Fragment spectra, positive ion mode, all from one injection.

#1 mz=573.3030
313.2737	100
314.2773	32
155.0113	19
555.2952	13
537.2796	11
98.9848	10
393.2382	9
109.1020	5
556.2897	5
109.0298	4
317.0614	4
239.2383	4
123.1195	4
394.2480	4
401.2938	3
Likely the lipid LPI 16:0 (C25H49O12P, [M+H]+). Estimated probability 0.87. It comes off at 6.4 min.
Assigned peaks: 555.2952 = C25H48O11P+; 537.2796 = C25H46O10P+; 393.2382 = C19H38O6P+; 317.0614 = C9H18O10P+; 313.2737 = C19H37O3+; 109.1020 = C8H13+; 98.9848 = H4O4P+

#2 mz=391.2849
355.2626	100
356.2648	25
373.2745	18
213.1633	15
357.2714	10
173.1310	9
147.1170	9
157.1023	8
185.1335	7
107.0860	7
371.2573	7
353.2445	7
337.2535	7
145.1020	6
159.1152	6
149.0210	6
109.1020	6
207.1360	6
Tentatively cholic acid, CC(CCC(=O)O)C1CCC2C3C(O)CC4CC(O)CCC4(C)C3CC(O)C12C or a related isomer (C24H40O5, [M+H-H2O]+). Class: Steroids and steroid derivatives. This scan alone may not settle the call. Estimated probability 0.56. It comes off at 5.2 min.
Structure candidates, most likely first: 3beta-Hydroxy-11-oxo-5beta-cholan-24-oic Acid, CC(CCC(=O)O)C1CCC2C3CCC4CC(O)CCC4(C)C3C(=O)CC12C as [M+H]+ 0.05; cholic acid, CC(CCC(=O)O)C1CCC2C3C(O)CC4CC(O)CCC4(C)C3CC(O)C12C as [M+H-H2O]+ 0.04; 3a,7k-chenodeoxy-cholic-acid, CC(CCC(=O)O)C1CCC2C3C(=O)CC4CC(O)CCC4(C)C3CCC12C as [M+H]+ 0.03; not listed 0.88
Assigned peaks: 373.2745 = C24H37O3+; 355.2626 = C24H35O2+; 337.2535 = C24H33O+; 213.1633 = C16H21+; 147.1170 = C11H15+; 145.1020 = C11H13+; 109.1020 = C8H13+; 107.0860 = C8H11+

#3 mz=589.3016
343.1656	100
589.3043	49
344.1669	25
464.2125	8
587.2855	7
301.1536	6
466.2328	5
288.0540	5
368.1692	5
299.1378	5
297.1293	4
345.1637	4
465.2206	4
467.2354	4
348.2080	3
Tentatively C=CC1=C(C)C(CC2=NC(=Cc3[nH]c(CC4NC(=O)C(C)=C4CC)c(C)c3CCC(=O)O)C(CCC(=O)O)=C2C)NC1=O (C33H40N4O6, [M+H]+). Class: Tetrapyrroles and derivatives. Estimated probability 0.57. It comes off at 4.4 min.
Structure candidates for C33H40N4O6 [M+H]+, most likely first: C=CC1=C(C)C(CC2=NC(=Cc3[nH]c(CC4NC(=O)C(C)=C4CC)c(C)c3CCC(=O)O)C(CCC(=O)O)=C2C)NC1=O 0.57; not listed 0.43
Assigned peaks: 589.3043 = precursor; 466.2328 = C26H32N3O5+; 343.1656 = C19H23N2O4+; 301.1536 = C17H21N2O3+; 299.1378 = C17H19N2O3+

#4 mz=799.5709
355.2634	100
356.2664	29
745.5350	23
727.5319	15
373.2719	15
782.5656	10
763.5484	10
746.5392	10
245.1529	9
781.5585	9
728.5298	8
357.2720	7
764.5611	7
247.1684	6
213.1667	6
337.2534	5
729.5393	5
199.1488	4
Tentatively CC(CCC(=O)OC1CCC2(C)C(C1)CC(O)C1C2CC(O)C2(C)C(C(C)CCC(=O)O)CCC12)C1CCC2C3C(O)CC4CC(O)CCC4(C)C3CC(O)C12C or a related isomer (C48H78O9, [M+H]+). Estimated probability 0.52. It comes off at 8.4 min.
Structure candidates for C48H78O9 [M+H]+, most likely first: CC(CCC(=O)OC1CCC2(C)C(C1)CC(O)C1C2CC(O)C2(C)C(C(C)CCC(=O)O)CCC12)C1CCC2C3C(O)CC4CC(O)CCC4(C)C3CC(O)C12C 0.35; CC(CCC(=O)OC(=O)CCC(C)C1CCC2C3C(O)CC4CC(O)CCC4(C)C3CC(O)C12C)C1CCC2C3C(O)CC4CC(O)CCC4(C)C3CC(O)C12C 0.07; not listed 0.58
Assigned peaks: 782.5656 = C48H78O8+•; 781.5585 = C48H77O8+; 763.5484 = C48H75O7+; 727.5319 = C48H71O5+; 373.2719 = C24H37O3+; 355.2634 = C24H35O2+; 337.2534 = C24H33O+; 247.1684 = C16H23O2+; 245.1529 = C16H21O2+

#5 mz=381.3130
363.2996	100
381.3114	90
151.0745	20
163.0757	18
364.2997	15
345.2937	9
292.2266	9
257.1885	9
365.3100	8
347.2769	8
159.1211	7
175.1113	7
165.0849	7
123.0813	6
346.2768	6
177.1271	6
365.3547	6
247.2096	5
Tentative composition C22H41N2O3+. This scan alone may not settle the call. Estimated probability 0.83. It comes off at 5.1 min.
Assigned peaks: 381.3114 = precursor; 363.2996 = C22H39N2O2+; 292.2266 = C18H30NO2+; 177.1271 = C12H17O+; 175.1113 = C12H15O+; 163.0757 = C10H11O2+; 151.0745 = C9H11O2+; 123.0813 = C8H11O+

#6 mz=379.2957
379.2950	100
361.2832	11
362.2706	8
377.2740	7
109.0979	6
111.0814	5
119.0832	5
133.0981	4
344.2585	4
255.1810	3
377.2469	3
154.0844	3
Composition C22H39N2O3+; not identified further. It comes off at 4.8 min.

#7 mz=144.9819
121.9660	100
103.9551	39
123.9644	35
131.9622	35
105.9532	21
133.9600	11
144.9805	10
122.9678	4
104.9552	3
Likely inorganic or metal-containing ion. Estimated probability 0.80. It comes off at 9.4 min.

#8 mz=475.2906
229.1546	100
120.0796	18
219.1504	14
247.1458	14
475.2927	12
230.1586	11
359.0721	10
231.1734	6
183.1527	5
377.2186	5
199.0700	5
Likely formula C25H38N4O5 ([M+H]+, ion C25H39N4O5+). This scan alone may not settle the call. Estimated probability 0.88. It comes off at 4.0 min.
Structure candidates for C25H38N4O5 [M+H]+, most likely first: CCC(C)C(NC(=O)C1CCCN1C(=O)C(Cc1ccccc1)NC(=O)C(N)C(C)C)C(=O)O (in silico) 0.06; CCC(C)C(NC(=O)C1CCCN1C(=O)C(NC(=O)C(N)Cc1ccccc1)C(C)C)C(=O)O (in silico) 0.04; not listed 0.90
Assigned peaks: 475.2927 = precursor; 377.2186 = C19H29N4O4+; 231.1734 = C16H23O+; 229.1546 = C11H21N2O3+

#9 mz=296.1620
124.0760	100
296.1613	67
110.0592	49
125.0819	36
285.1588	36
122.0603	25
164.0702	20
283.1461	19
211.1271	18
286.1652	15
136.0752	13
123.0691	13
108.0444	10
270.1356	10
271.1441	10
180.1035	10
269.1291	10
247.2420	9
By mass alone: 124.0760 C7H10NO+, 122.0603 C7H8NO+, 108.0444 C6H6NO+. It comes off at 4.4 min.

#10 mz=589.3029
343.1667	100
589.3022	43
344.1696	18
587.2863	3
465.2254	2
Tentatively C=CC1=C(C)C(CC2=NC(=Cc3[nH]c(CC4NC(=O)C(C)=C4CC)c(C)c3CCC(=O)O)C(CCC(=O)O)=C2C)NC1=O (C33H40N4O6, [M+H]+). Class: Tetrapyrroles and derivatives. Estimated probability 0.59. It comes off at 4.4 min.
Structure candidates for C33H40N4O6 [M+H]+, most likely first: C=CC1=C(C)C(CC2=NC(=Cc3[nH]c(CC4NC(=O)C(C)=C4CC)c(C)c3CCC(=O)O)C(CCC(=O)O)=C2C)NC1=O 0.59; not listed 0.41
Assigned peaks: 589.3022 = precursor; 343.1667 = C22H21N3O+•

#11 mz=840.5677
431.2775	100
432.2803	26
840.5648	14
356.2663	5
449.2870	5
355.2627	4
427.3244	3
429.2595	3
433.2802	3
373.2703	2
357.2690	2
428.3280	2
Tentative composition C48H80NaO10+. What was isolated is the M+1 isotope of that ion. Estimated probability 0.65. It comes off at 5.2 min.

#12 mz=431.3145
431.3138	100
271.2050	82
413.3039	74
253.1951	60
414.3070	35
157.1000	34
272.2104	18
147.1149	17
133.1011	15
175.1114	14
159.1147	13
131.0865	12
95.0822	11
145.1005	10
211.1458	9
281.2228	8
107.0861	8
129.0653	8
Likely formula C27H42O4 ([M+H]+, ion C27H43O4+). This scan alone may not settle the call. Estimated probability 0.80. It comes off at 7.2 min.
Assigned peaks: 431.3138 = precursor; 413.3039 = C27H41O3+; 271.2050 = C19H27O+; 253.1951 = C19H25+; 175.1114 = C12H15O+; 145.1005 = C11H13+; 133.1011 = C10H13+; 107.0861 = C8H11+

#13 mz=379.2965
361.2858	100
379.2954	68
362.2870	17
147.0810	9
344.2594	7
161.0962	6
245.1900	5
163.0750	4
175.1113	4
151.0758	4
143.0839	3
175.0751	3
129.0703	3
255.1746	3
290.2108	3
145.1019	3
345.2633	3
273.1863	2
Likely formula C22H38N2O3 ([M+H]+, ion C22H39N2O3+). Estimated probability 0.80. It comes off at 4.9 min.
Assigned peaks: 379.2954 = precursor; 361.2858 = C22H37N2O2+; 344.2594 = C22H34NO2+; 245.1900 = C17H25O+; 175.1113 = C12H15O+; 163.0750 = C10H11O2+; 161.0962 = C11H13O+; 147.0810 = C10H11O+

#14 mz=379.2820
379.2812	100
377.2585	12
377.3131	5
Composition C21H40NaO4+; not identified further. This scan alone may not settle the call. It comes off at 9.4 min.

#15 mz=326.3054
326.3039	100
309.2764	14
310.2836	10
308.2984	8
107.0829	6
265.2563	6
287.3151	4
Composition C20H40NO2+; not identified further. It comes off at 8.8 min.

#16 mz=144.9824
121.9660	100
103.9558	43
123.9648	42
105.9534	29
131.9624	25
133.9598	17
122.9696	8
Likely inorganic or metal-containing ion. Estimated probability 0.80. It comes off at 9.4 min.

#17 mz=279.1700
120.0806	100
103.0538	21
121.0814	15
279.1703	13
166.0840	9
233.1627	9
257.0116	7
Tentatively 2-[[(2S)-2-amino-3-phenylpropanoyl]amino]hexanoic acid, CCCCC(NC(=O)C(N)Cc1ccccc1)C(=O)O or a related isomer (C15H22N2O3, [M+H]+). Class: Carboxylic acids and derivatives. Estimated probability 0.52. It comes off at 3.5 min.
Assigned peaks: 279.1703 = precursor; 120.0806 = C8H10N+; 103.0538 = C8H7+

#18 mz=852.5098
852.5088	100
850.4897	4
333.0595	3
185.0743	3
Tentative composition C44H71N5NaO10+. Estimated probability 0.51. It comes off at 4.3 min.

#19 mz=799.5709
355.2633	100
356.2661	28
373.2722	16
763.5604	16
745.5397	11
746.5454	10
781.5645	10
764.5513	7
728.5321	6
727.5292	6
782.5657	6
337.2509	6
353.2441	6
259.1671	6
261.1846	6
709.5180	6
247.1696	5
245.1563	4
Tentatively CC(CCC(=O)OC1CCC2(C)C(C1)CC(O)C1C2CC(O)C2(C)C(C(C)CCC(=O)O)CCC12)C1CCC2C3C(O)CC4CC(O)CCC4(C)C3CC(O)C12C or a related isomer (C48H78O9, [M+H]+). Estimated probability 0.52. It comes off at 7.4 min.
Structure candidates for C48H78O9 [M+H]+, most likely first: CC(CCC(=O)OC1CCC2(C)C(C1)CC(O)C1C2CC(O)C2(C)C(C(C)CCC(=O)O)CCC12)C1CCC2C3C(O)CC4CC(O)CCC4(C)C3CC(O)C12C 0.30; CC(CCC(=O)OC(=O)CCC(C)C1CCC2C3C(O)CC4CC(O)CCC4(C)C3CC(O)C12C)C1CCC2C3C(O)CC4CC(O)CCC4(C)C3CC(O)C12C 0.07; not listed 0.63
Assigned peaks: 781.5645 = C48H77O8+; 745.5397 = C48H73O6+; 727.5292 = C48H71O5+; 709.5180 = C48H69O4+; 373.2722 = C24H37O3+; 355.2633 = C24H35O2+; 337.2509 = C24H33O+; 261.1846 = C17H25O2+; 247.1696 = C16H23O2+

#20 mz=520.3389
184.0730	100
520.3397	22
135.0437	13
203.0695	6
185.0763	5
Likely the lipid LPC 18:2 (C26H50NO7P, [M+H]+). Estimated probability 0.79. It comes off at 6.3 min.
Assigned peaks: 520.3397 = precursor; 203.0695 = C12H11O3+; 184.0730 = C5H15NO4P+; 135.0437 = C8H7O2+

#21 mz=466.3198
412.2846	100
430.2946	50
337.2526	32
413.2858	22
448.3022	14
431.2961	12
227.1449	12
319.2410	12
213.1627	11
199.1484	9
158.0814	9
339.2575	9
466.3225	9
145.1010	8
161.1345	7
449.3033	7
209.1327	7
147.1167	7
Likely glycocholic acid, CC(CCC(=O)NCC(=O)O)C1CCC2C3C(O)CC4CC(O)CCC4(C)C3CC(O)C12C (C26H43NO6, [M+H]+). Class: Steroids and steroid derivatives. Estimated probability 0.89. It comes off at 4.8 min.
Structure candidates for C26H43NO6 [M+H]+, most likely first: glycocholic acid, CC(CCC(=O)NCC(=O)O)C1CCC2C3C(O)CC4CC(O)CCC4(C)C3CC(O)C12C 0.89; not listed 0.11
Assigned peaks: 430.2946 = C26H40NO4+; 412.2846 = C26H38NO3+; 337.2526 = C24H33O+; 319.2410 = C24H31+; 213.1627 = C16H21+; 209.1327 = C16H17+; 199.1484 = C15H19+; 158.0814 = C7H12NO3+; 147.1167 = C11H15+; 145.1010 = C11H13+

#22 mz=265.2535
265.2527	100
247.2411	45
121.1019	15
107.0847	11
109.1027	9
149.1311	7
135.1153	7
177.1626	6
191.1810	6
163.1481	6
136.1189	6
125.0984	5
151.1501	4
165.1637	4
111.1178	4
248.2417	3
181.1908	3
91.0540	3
Composition C18H33O+; not identified further. This scan alone may not settle the call. Estimated probability 0.98. It comes off at 8.1 min.
Assigned peaks: 265.2527 = precursor; 247.2411 = C18H31+; 165.1637 = C12H21+; 163.1481 = C12H19+; 121.1019 = C9H13+; 107.0847 = C8H11+; 91.0540 = C7H7+

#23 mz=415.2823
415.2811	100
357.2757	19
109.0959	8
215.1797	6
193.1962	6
Likely formula C24H40O4 ([M+Na]+, ion C24H40NaO4+). Class: Steroids and steroid derivatives. Estimated probability 0.77. It comes off at 5.9 min.
Structure candidates for C24H40O4 [M+Na]+, most likely first: Deoxycholic acid, CC(CCC(=O)O)C1CCC2C3CCC4CC(O)CCC4(C)C3CC(O)C12C 0.29; ChenoDeoxyCholic acid, CC(CCC(=O)O)C1CCC2C3C(O)CC4CC(O)CCC4(C)C3CCC12C 0.08; Hyodeoxycholic acid, CC(CCC(=O)O)C1CCC2C3CC(O)C4CC(O)CCC4(C)C3CCC12C 0.06; 2beta,3alpha-Dihydroxy-5beta-cholan-24-oic Acid, CC(CCC(=O)O)C1CCC2C3CCC4CC(O)C(O)CC4(C)C3CCC12C 0.03; not listed 0.54
Assigned peaks: 415.2811 = precursor; 357.2757 = C22H38NaO2+; 215.1797 = C16H23+

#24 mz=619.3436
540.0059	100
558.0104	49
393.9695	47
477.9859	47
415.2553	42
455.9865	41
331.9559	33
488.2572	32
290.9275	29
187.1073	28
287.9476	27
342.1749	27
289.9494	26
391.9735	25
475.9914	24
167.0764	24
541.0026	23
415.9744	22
Tentative composition C30H47N6O8+. This scan alone may not settle the call. Much of the strong signal is not assigned to this ion. It comes off at 4.1 min.

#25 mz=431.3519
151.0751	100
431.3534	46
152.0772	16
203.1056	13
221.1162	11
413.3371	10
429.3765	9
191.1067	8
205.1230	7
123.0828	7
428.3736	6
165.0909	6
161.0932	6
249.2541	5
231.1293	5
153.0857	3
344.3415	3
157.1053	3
Tentative composition C28H47O3+. This scan alone may not settle the call. Estimated probability 0.80. It comes off at 8.6 min.
Assigned peaks: 431.3534 = precursor; 221.1162 = C13H17O3+; 205.1230 = C13H17O2+; 203.1056 = C13H15O2+; 191.1067 = C12H15O2+; 165.0909 = C10H13O2+; 151.0751 = C9H11O2+

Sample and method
Source: Homo sapiens
Instrument: maXis
Study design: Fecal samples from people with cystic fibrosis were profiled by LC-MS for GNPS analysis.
Clinical group: cystic fibrosis
Material: feces
Title: CF Fecal study
